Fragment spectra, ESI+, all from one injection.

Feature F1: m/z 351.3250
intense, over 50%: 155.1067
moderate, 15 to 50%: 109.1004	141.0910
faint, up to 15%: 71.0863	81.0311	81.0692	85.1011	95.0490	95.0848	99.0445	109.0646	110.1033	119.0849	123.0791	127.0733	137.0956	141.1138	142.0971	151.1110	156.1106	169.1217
Ranked ion formulas (unconfirmed): C23H43O2+ (90% of fragment height). Assuming C23H43O2+: fragment formulas: 155.1067 C9H15O2+, 141.0910 C8H13O2+, 137.0956 C9H13O+, 109.1004 C8H13+. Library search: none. Retention 1056 s.

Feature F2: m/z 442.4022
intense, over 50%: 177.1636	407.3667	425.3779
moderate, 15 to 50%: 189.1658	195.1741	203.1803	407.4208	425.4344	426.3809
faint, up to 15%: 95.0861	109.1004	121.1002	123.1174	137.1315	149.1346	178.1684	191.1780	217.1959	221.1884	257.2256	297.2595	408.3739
Neutral losses: NH3 to 425.3779, H2O + NH3 to 407.3667. Ion C30H52NO+, likely [M+NH4]+ of C30H48O; structure open. A better scan would help confirm this. (p = 0.89). Retention 1055 s.

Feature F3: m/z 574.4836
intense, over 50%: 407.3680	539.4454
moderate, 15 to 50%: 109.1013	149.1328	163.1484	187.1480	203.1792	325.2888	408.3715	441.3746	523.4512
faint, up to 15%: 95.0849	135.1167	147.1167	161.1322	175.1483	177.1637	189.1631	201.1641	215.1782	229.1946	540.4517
Neutral losses: H2O + NH3 to 539.4454. Fragment formulas: 539.4454 C36H59O3+, 441.3746 C30H49O2+, 109.1013 C8H13+. Ion C36H64NO4+, likely [M+NH4]+ of C36H60O4; structure open. (p = 0.96). Retention 1057 s.

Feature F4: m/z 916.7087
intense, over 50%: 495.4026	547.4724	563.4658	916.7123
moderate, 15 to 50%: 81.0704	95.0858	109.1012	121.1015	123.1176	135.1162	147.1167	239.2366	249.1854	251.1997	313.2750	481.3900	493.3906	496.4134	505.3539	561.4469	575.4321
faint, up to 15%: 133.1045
Low-mass fragments fit 123.1176 C9H15+, 81.0704 C6H9+. No confident formula. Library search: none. Retention 1068 s.

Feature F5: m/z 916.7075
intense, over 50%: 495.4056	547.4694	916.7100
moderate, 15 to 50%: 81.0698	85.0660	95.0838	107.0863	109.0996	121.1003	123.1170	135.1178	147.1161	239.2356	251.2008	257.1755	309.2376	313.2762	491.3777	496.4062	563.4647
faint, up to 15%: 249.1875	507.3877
Low-mass fragments fit 135.1178 C10H15+, 107.0863 C8H11+. No confident formula. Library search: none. Retention 1065 s.

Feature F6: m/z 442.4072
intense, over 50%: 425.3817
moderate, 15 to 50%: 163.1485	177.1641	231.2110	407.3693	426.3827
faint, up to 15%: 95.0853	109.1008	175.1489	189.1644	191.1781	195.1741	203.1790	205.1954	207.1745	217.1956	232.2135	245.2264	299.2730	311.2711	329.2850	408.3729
Neutral losses: NH3 to 425.3817, H2O + NH3 to 407.3693. Low-mass fragments fit 163.1485 C12H19+. Ranked ion formulas (unconfirmed): C30H52NO+ (100% of fragment height); C27H56NOS+ (90% of fragment height). The first would be C30H51NO as [M+H]+. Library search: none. Retention 1079 s.

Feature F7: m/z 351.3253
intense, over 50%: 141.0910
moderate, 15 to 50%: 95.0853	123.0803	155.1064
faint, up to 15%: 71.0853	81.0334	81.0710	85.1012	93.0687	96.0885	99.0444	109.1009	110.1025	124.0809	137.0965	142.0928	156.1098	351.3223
Ranked ion formulas (unconfirmed): C23H43O2+ (84% of fragment height). Assuming C23H43O2+: main product ions: 155.1064 C9H15O2+, 141.0910 C8H13O2+. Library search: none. Retention 1058 s.

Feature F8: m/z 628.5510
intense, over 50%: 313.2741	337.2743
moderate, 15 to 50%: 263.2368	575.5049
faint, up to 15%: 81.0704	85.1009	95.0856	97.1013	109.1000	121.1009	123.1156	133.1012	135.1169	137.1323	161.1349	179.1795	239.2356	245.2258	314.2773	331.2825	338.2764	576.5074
Fragment formulas: 337.2743 C21H37O3+, 313.2741 C19H37O3+. Ion formula probably C37H74NO6+. Retention 1064 s.

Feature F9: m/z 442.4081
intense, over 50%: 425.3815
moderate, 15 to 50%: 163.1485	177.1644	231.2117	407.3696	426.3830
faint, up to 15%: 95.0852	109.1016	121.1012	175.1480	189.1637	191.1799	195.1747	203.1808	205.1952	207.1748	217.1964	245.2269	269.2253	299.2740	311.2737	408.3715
Neutral losses: NH3 to 425.3815, H2O + NH3 to 407.3696. Ion formula probably C30H52NO+. This ion alone may not settle the call. (p = 0.62). Retention 1079 s.

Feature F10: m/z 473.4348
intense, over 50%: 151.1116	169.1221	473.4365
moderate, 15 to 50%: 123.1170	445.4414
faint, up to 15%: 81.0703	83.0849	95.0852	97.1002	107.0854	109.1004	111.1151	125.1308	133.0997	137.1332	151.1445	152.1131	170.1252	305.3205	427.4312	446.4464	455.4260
Neutral losses: CO to 445.4414, CH2O2 to 427.4312. Fragments: 445.4414 C31H57O+, 169.1221 C10H17O2+, 151.1116 C10H15O+, 123.1170 C9H15+. Ion formula probably C32H57O2+. (p = 0.82). Retention 1066 s.

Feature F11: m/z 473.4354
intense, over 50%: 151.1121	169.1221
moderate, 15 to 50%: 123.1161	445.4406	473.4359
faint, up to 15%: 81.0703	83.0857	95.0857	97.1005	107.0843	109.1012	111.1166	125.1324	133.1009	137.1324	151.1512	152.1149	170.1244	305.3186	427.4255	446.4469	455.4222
Neutral losses: CO to 445.4406. Fragment formulas: 445.4406 C31H57O+, 169.1221 C10H17O2+, 151.1121 C10H15O+. Ion formula probably C32H57O2+. (p = 0.82). Retention 1062 s.

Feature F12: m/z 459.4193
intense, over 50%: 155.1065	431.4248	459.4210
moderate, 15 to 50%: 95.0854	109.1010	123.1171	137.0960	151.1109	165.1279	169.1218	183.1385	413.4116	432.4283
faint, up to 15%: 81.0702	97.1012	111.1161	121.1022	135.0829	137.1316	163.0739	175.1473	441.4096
Neutral losses: CO to 431.4248, CH2O2 to 413.4116. Main product ions: 431.4248 C30H55O+, 155.1065 C9H15O2+, 137.0960 C9H13O+. Ion formula probably C31H55O2+. (p = 0.54). Retention 1058 s.

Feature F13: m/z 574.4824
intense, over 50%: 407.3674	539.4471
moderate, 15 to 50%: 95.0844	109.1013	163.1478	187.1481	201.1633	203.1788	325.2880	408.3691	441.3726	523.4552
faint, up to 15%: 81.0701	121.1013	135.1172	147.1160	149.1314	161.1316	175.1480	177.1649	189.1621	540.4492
Neutral losses: H2O + NH3 to 539.4471. Assigned ions: 539.4471 C36H59O3+, 441.3726 C30H49O2+, 325.2880 C24H37+, 203.1788 C15H23+, 187.1481 C14H19+, 109.1013 C8H13+. Ion C36H64NO4+, likely [M+NH4]+ of C36H60O4; structure open. (p = 0.96). Retention 1055 s.

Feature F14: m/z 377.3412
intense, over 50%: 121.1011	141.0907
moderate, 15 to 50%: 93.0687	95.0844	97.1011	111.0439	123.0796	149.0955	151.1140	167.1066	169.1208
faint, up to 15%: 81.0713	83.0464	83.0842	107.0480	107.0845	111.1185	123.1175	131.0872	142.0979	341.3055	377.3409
Ranked ion formulas (unconfirmed): C25H45O2+ (89% of fragment height). Assuming C25H45O2+: assigned ions: 169.1208 C10H17O2+, 167.1066 C10H15O2+, 149.0955 C10H13O+, 141.0907 C8H13O2+, 123.0796 C8H11O+, 95.0844 C7H11+. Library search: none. Retention 1078 s.

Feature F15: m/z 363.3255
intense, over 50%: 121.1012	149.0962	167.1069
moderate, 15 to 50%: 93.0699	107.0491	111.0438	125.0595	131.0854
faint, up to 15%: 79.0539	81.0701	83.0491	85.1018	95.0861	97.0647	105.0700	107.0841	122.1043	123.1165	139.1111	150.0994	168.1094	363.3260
Ion formula probably C24H43O2+. A better scan would help confirm this. (p = 0.69). Retention 1056 s.

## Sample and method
Species: Euphorbia milii
Acquired on: Maxis II q-TOF
Preparation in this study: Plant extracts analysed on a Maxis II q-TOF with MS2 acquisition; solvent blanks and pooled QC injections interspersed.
Data set: Various plant parts
Repository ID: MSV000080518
